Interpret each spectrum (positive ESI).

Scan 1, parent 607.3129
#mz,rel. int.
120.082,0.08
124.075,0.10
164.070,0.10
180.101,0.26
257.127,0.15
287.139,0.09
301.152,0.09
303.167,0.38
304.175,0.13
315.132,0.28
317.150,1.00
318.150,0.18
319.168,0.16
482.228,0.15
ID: Tentative composition C33H43N4O7+. Likely class: Tetrapyrroles and derivatives. tR 3.0 min.
Assigned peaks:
  482.228 = C26H32N3O6+ (C7H11NO lost)
  317.150 = C17H21N2O4+
  315.132 = C14H21NO7+•
  304.175 = C14H26NO6+
  287.139 = C16H19N2O3+
  257.127 = C15H17N2O2+
  180.101 = C10H14NO2+
  164.070 = C9H10NO2+
  124.075 = C7H10NO+

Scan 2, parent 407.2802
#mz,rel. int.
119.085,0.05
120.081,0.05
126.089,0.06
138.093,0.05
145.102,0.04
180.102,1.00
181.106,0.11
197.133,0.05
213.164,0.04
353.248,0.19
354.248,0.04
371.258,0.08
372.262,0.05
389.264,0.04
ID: Tentative composition C24H39O5+. Some main peaks are unassigned, so the spectrum may be mixed. tR 3.0 min.

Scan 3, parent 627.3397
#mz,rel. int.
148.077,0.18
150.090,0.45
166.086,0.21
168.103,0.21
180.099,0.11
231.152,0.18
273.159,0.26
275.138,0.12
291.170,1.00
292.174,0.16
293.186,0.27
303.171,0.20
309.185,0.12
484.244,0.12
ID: Likely formula C33H46N4O8 ([M+H]+, ion C33H47N4O8+). Likely class: Tetrapyrroles and derivatives. tR 3.0 min.
Assigned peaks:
  484.244 = C26H34N3O6+ (C7H13NO2 lost)
  309.185 = C21H25O2+
  303.171 = C17H23N2O3+
  293.186 = C16H25N2O3+
  291.170 = C16H23N2O3+
  275.138 = C15H19N2O3+
  273.159 = C16H21N2O2+
  168.103 = C9H14NO2+
  166.086 = C9H12NO2+
  150.090 = C7H10N4+•

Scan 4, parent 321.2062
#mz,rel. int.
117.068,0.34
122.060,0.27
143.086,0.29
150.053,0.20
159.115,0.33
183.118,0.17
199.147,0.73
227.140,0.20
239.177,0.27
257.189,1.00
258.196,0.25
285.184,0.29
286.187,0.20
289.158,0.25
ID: Ion formula C19H29O4+; adduct and structure open. A better scan would help confirm this. tR 3.0 min.

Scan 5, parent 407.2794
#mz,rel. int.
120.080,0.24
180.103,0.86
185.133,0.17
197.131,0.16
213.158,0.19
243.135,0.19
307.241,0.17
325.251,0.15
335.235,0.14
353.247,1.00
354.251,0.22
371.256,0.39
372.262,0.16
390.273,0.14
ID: Mass differences fit 3 H2O to 353.247. Low-mass fragments fit 120.080 C8H10N+. tR 3.0 min.

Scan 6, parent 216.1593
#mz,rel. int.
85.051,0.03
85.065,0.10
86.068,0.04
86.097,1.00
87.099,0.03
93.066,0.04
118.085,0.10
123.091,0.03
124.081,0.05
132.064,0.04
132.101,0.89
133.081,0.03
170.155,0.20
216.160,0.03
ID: Likely formula C11H21NO3 ([M+H]+, ion C11H22NO3+). Likely class: Carboxylic acids and derivatives. A better scan would help confirm this. tR 3.0 min.
Assigned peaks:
  216.160 = C11H22NO3+ precursor
  132.101 = C6H14NO2+ (C5H8O lost)
  86.097 = C5H12N+ (C6H10O3 lost)
  85.065 = C5H9O+ (C6H13NO2 lost)

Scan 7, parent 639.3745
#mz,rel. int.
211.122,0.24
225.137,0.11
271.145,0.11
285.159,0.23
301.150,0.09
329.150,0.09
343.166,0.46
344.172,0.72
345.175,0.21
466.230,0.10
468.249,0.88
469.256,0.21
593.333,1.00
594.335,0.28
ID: Likely formula C35H50N4O7 ([M+H]+, ion C35H51N4O7+). Likely class: Tetrapyrroles and derivatives. A better scan would help confirm this. tR 3.0 min.
Assigned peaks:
  593.333 = C33H45N4O6+ (C2H6O lost)
  469.256 = C26H35N3O5+•
  468.249 = C26H34N3O5+ (C9H17NO2 lost)
  344.172 = C19H24N2O4+•
  343.166 = C19H23N2O4+
  329.150 = C18H21N2O4+
  301.150 = C12H21N4O5+
  285.159 = C17H21N2O2+

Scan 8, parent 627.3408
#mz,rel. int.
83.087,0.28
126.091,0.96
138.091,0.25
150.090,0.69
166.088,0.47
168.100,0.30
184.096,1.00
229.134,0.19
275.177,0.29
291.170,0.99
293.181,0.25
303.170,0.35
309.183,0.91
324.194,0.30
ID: Low-mass fragments fit 138.091 C8H12NO+, 126.091 C7H12NO+. tR 3.0 min.
